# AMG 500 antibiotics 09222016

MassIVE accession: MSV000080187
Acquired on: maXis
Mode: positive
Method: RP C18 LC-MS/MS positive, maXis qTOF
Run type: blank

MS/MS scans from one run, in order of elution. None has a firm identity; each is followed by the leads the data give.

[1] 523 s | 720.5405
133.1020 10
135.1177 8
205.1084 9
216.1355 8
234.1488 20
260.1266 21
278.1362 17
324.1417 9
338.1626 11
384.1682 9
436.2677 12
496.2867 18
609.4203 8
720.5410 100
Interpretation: Not annotated.

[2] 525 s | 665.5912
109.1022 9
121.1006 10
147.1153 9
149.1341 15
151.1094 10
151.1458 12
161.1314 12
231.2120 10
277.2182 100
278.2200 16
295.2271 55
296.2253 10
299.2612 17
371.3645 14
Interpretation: Tentative composition C45H77O3+. A better scan would help confirm this.

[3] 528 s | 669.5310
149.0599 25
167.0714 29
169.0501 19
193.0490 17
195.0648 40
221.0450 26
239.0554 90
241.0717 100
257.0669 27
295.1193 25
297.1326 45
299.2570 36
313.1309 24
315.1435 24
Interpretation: Tentative composition C39H73O8+.
Peaks:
315.1435 = C15H23O7+
299.2570 = C18H35O3+
297.1326 = C15H21O6+
295.1193 = C15H19O6+
257.0669 = C11H13O7+
241.0717 = C11H13O6+
239.0554 = C11H11O6+
221.0450 = C11H9O5+
195.0648 = C10H11O4+
193.0490 = C10H9O4+
169.0501 = C8H9O4+
149.0599 = C9H9O2+

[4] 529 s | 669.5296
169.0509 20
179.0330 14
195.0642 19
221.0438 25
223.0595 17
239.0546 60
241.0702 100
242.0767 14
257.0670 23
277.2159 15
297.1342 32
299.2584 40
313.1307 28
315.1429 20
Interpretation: Tentative composition C39H73O8+.
Peaks:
315.1429 = C15H23O7+
299.2584 = C18H35O3+
297.1342 = C15H21O6+
277.2159 = C18H29O2+
257.0670 = C11H13O7+
242.0767 = C11H14O6+•
241.0702 = C11H13O6+
239.0546 = C11H11O6+
223.0595 = C11H11O5+
221.0438 = C11H9O5+
195.0642 = C10H11O4+
179.0330 = C9H7O4+

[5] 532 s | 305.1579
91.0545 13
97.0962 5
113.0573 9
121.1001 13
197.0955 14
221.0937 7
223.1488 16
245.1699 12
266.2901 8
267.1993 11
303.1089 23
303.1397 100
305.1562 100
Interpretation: Ranked ion formulas (unconfirmed): C18H25O2S+ 0.38.

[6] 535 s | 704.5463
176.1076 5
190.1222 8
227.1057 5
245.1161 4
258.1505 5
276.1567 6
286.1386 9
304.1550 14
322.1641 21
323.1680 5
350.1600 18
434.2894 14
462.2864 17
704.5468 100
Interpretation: Unknown.

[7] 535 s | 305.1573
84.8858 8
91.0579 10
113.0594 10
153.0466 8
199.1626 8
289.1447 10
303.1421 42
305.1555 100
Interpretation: Ranked ion formulas (unconfirmed): C18H25O2S+ 0.20.

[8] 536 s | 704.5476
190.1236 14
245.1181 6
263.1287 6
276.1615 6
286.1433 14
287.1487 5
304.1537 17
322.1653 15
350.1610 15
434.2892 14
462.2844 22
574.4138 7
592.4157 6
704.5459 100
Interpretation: Unknown.

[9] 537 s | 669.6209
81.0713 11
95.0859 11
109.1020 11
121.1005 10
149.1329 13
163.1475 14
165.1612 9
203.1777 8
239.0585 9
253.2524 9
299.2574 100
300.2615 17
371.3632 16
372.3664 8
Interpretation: No confident match or formula.

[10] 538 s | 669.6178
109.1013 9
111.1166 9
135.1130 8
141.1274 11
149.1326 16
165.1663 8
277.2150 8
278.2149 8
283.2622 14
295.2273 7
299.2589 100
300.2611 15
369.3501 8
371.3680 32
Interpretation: Ranked ion formulas (unconfirmed): C45H81O3+ 0.72. The first would be C45H80O3 as [M+H]+. If C45H81O3+: assigned ions: 371.3680 C27H47+, 369.3501 C27H45+, 299.2589 C18H35O3+, 295.2273 C18H31O3+, 283.2622 C18H35O2+, 277.2150 C18H29O2+, 149.1326 C11H17+, 141.1274 C9H17O+, 111.1166 C8H15+, 109.1013 C8H13+.

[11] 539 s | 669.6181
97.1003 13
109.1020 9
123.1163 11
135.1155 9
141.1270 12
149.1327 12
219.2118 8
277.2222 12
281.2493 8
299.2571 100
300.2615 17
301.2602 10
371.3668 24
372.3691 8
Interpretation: Ranked ion formulas (unconfirmed): C45H81O3+ 0.74. The first would be C45H80O3 as [M+H]+. If C45H81O3+: fragment formulas: 371.3668 C27H47+, 299.2571 C18H35O3+, 219.2118 C16H27+, 149.1327 C11H17+, 141.1270 C9H17O+, 123.1163 C9H15+, 109.1020 C8H13+, 97.1003 C7H13+.

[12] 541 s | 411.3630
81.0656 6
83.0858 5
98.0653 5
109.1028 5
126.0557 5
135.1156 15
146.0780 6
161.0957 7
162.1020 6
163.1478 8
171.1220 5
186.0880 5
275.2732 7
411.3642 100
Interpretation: Tentative composition C29H47O+.

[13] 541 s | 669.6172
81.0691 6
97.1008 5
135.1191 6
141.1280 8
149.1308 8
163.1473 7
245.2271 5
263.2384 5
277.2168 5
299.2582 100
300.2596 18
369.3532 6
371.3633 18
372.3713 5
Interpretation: Unknown.

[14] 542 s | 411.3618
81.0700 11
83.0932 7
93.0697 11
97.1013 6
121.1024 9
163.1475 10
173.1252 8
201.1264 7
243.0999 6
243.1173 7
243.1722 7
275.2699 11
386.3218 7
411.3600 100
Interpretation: Tentative composition C29H47O+. A better scan would help confirm this.

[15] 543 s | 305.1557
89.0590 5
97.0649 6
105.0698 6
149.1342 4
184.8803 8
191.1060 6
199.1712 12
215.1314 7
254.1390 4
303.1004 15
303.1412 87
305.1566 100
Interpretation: Unknown.

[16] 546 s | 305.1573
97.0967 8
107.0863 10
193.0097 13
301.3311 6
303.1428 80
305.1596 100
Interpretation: Ranked ion formulas (unconfirmed): C18H25O2S+ 0.20; C12H26NaO7+ 0.13.

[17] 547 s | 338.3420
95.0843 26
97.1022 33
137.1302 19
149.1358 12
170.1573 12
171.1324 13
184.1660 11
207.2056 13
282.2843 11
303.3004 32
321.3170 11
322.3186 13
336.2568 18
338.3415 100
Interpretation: Likely the lipid FA 22:1 amide (C22H43NO, [M+H]+).

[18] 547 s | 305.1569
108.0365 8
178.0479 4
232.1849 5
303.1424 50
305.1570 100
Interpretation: Tentative composition C16H19F2N4+.

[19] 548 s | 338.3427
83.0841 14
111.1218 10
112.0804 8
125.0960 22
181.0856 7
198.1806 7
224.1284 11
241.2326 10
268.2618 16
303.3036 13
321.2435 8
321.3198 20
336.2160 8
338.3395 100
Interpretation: Tentative composition C22H44NO+.

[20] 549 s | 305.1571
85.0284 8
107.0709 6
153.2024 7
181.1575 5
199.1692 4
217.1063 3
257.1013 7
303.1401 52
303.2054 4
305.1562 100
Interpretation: Ranked ion formulas (unconfirmed): C18H25O2S+ 0.30.

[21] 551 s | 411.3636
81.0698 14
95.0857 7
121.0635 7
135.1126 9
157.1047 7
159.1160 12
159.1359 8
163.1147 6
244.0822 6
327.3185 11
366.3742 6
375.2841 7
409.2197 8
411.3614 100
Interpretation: Tentative composition C29H47O+. A better scan would help confirm this.

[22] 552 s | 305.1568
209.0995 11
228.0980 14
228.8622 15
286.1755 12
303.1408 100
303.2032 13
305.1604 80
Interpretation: Ranked ion formulas (unconfirmed): C18H25O2S+ 0.09.

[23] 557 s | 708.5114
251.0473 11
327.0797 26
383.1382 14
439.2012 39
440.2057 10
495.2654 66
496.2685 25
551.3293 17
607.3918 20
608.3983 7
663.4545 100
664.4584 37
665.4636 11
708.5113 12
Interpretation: Ranked ion formulas (unconfirmed): C37H76NO7P2+ 0.13. Precursor loses C2H7N to 663.4545.

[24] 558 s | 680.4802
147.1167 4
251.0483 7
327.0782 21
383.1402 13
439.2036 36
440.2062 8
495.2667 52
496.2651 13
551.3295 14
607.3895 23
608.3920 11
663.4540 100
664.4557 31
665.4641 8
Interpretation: Tentatively Tris(2,4-di-tert-butylphenyl)phosphate, CC(C)(C)c1ccc(OP(=O)(Oc2ccc(C(C)(C)C)cc2C(C)(C)C)Oc2ccc(C(C)(C)C)cc2C(C)(C)C)c(C(C)(C)C)c1 (C42H63O4P, [M+NH4]+). Likely class: Organic phosphoric acids and derivatives.
Structure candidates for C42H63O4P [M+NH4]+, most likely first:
Tris(2,4-di-tert-butylphenyl)phosphate, CC(C)(C)c1ccc(OP(=O)(Oc2ccc(C(C)(C)C)cc2C(C)(C)C)Oc2ccc(C(C)(C)C)cc2C(C)(C)C)c(C(C)(C)C)c1, p=0.51
something else, p=0.49
Peaks:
663.4540 = C42H64O4P+ loss of NH3
607.3895 = C38H56O4P+ loss of C4H11N
551.3295 = C34H48O4P+ loss of C8H19N
495.2667 = C30H40O4P+ loss of C12H27N
439.2036 = C26H32O4P+
383.1402 = C22H24O4P+
147.1167 = C11H15+

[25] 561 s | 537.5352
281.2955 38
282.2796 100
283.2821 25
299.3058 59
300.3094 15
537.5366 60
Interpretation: Tentatively N-[2-(hexadecanoylamino)ethyl]hexadecanamide, CCCCCCCCCCCCCCCC(=O)NCCNC(=O)CCCCCCCCCCCCCCC or a related isomer (C34H68N2O2, [M+H]+). Likely class: Fatty Acyls.
Structure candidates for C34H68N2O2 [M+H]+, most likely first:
N-[2-(hexadecanoylamino)ethyl]hexadecanamide, CCCCCCCCCCCCCCCC(=O)NCCNC(=O)CCCCCCCCCCCCCCC, p=0.68
something else, p=0.32
Peaks:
537.5366 = C34H69N2O2+ (precursor)
299.3058 = C18H39N2O+
282.2796 = C18H36NO+
281.2955 = C18H37N2+

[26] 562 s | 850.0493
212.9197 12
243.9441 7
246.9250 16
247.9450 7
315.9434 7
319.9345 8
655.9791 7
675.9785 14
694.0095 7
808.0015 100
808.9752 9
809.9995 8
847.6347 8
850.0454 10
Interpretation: Precursor loses C3H6 to 808.0015.

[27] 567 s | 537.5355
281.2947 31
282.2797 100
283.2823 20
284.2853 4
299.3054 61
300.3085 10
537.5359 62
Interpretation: Tentatively N-[2-(hexadecanoylamino)ethyl]hexadecanamide, CCCCCCCCCCCCCCCC(=O)NCCNC(=O)CCCCCCCCCCCCCCC or a related isomer (C34H68N2O2, [M+H]+). Likely class: Fatty Acyls.
Structure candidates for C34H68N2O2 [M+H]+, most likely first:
N-[2-(hexadecanoylamino)ethyl]hexadecanamide, CCCCCCCCCCCCCCCC(=O)NCCNC(=O)CCCCCCCCCCCCCCC, p=0.68
something else, p=0.32
Peaks:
537.5359 = C34H69N2O2+ (precursor)
299.3054 = C18H39N2O+
282.2797 = C18H36NO+
281.2947 = C18H37N2+

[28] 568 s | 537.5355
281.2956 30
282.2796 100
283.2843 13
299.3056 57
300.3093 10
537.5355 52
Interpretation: Tentatively N-[2-(hexadecanoylamino)ethyl]hexadecanamide, CCCCCCCCCCCCCCCC(=O)NCCNC(=O)CCCCCCCCCCCCCCC or a related isomer (C34H68N2O2, [M+H]+). Likely class: Fatty Acyls.
Structure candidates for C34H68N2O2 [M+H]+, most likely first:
N-[2-(hexadecanoylamino)ethyl]hexadecanamide, CCCCCCCCCCCCCCCC(=O)NCCNC(=O)CCCCCCCCCCCCCCC, p=0.68
something else, p=0.32
Peaks:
537.5355 = C34H69N2O2+ (precursor)
299.3056 = C18H39N2O+
282.2796 = C18H36NO+
281.2956 = C18H37N2+

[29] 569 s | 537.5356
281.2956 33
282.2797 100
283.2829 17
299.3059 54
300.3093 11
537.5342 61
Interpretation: Tentatively N-[2-(hexadecanoylamino)ethyl]hexadecanamide, CCCCCCCCCCCCCCCC(=O)NCCNC(=O)CCCCCCCCCCCCCCC or a related isomer (C34H68N2O2, [M+H]+). Likely class: Fatty Acyls.
Structure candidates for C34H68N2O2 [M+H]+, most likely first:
N-[2-(hexadecanoylamino)ethyl]hexadecanamide, CCCCCCCCCCCCCCCC(=O)NCCNC(=O)CCCCCCCCCCCCCCC, p=0.68
something else, p=0.32
Peaks:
537.5342 = C34H69N2O2+ (precursor)
299.3059 = C18H39N2O+
282.2797 = C18H36NO+
281.2956 = C18H37N2+
